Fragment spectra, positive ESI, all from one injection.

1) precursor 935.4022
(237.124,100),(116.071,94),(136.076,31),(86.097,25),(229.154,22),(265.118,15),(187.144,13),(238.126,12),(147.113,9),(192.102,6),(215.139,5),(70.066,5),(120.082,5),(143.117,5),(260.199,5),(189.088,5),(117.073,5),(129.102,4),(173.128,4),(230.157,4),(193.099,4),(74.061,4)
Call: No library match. No confident formula. Low-mass fragments fit 116.071 C5H10NO2+, 86.097 C5H12N+, 70.066 C4H8N+. Commonly read as 86.097 (leucine or isoleucine immonium), though other structures fit. Eluted at 5.4 min.

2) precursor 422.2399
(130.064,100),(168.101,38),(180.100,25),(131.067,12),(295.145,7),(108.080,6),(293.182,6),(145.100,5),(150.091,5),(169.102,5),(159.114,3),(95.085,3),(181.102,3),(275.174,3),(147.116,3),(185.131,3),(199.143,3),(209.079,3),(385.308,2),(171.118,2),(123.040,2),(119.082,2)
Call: Likely formula C25H31N3O3 ([M+H]+, ion C25H32N3O3+). Eluted at 5.6 min.
Peak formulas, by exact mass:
- 295.145 C18H19N2O2+ (C7H13NO lost)
- 168.101 C9H14NO2+
- 150.091 C9H12NO+
- 145.100 C11H13+
- 130.064 C9H8N+
- 108.080 C7H10N+

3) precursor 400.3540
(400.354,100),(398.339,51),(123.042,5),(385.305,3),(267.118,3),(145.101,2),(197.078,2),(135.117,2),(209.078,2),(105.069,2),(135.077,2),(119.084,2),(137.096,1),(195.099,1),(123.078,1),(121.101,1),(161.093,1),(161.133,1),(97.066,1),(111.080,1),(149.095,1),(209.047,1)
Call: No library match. Candidate ion formulas, none certain: C27H46NO+ (score 0.26, explains 56%). Eluted at 5.6 min.

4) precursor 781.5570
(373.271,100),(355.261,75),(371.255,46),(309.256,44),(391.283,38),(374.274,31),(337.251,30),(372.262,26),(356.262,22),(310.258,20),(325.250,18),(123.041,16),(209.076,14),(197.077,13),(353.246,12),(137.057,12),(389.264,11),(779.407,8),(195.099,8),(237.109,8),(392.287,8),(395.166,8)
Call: Tentative composition C48H77O8+. This scan alone may not settle the call. Eluted at 6.1 min.
Peak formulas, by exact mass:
- 395.166 C27H23O3+
- 391.283 C24H39O4+
- 373.271 C24H37O3+
- 371.255 C24H35O3+
- 355.261 C24H35O2+
- 353.246 C24H33O2+
- 337.251 C24H33O+
- 325.250 C23H33O+
- 309.256 C23H33+

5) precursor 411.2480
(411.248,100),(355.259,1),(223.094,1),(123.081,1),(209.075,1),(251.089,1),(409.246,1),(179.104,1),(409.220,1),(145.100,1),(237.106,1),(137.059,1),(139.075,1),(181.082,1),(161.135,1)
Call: Tentatively 3,12-Diketocholanic acid, CC(CCC(=O)O)C1CCC2C3CCC4CC(=O)CCC4(C)C3CC(=O)C12C (C24H36O4, [M+Na]+). This scan alone may not settle the call. Eluted at 6.2 min.
Chance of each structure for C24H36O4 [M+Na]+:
- 3,12-Diketocholanic acid, CC(CCC(=O)O)C1CCC2C3CCC4CC(=O)CCC4(C)C3CC(=O)C12C: 0.54
- other: 0.46
Peak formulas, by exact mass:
- 355.259 C22H36NaO2+ (C2O2 lost)
- 223.094 C10H16NaO4+ (C14H20 lost)
- 181.082 C8H14NaO3+
- 179.104 C9H16NaO2+
- 139.075 C8H11O2+

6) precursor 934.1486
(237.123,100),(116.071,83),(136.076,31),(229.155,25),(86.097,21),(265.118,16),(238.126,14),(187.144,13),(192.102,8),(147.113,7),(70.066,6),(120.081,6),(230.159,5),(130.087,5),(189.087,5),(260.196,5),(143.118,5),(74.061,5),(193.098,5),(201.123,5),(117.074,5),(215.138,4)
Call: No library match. No confident formula. Low-mass fragments fit 130.087 C6H12NO2+, 120.081 C8H10N+, 116.071 C5H10NO2+, 86.097 C5H12N+, 70.066 C4H8N+. Commonly read as 86.097 (leucine or isoleucine immonium), though other structures fit. Eluted at 5.4 min.

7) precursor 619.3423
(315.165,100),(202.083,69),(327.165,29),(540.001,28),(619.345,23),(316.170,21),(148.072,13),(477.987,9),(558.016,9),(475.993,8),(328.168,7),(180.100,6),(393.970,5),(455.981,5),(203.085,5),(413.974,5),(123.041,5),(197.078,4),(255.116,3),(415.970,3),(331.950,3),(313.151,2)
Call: Likely Stercobilinogen, CCC1C(=O)NC(Cc2[nH]c(Cc3[nH]c(CC4NC(=O)C(C)C4CC)c(C)c3CCC(=O)O)c(CCC(=O)O)c2C)C1C (C33H48N4O6, [M+Na]+). Eluted at 5.9 min.
Chance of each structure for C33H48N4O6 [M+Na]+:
- Stercobilinogen, CCC1C(=O)NC(Cc2[nH]c(Cc3[nH]c(CC4NC(=O)C(C)C4CC)c(C)c3CCC(=O)O)c(CCC(=O)O)c2C)C1C: 0.70
- other: 0.30

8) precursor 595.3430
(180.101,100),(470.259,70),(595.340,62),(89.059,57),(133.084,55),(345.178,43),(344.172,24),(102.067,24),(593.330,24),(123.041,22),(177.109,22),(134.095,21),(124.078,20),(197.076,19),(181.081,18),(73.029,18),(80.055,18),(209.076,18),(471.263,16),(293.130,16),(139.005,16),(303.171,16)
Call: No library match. No confident formula. Low-mass fragments fit 89.059 C4H9O2+, 73.029 C3H5O2+. Commonly read as 89.059 (polyethylene glycol unit), though other structures fit. Eluted at 5.6 min.

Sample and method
Source: Homo sapiens
MS platform: maXis
Run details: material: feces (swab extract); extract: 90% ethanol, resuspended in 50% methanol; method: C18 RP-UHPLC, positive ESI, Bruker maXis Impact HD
Study: feeding study
Repository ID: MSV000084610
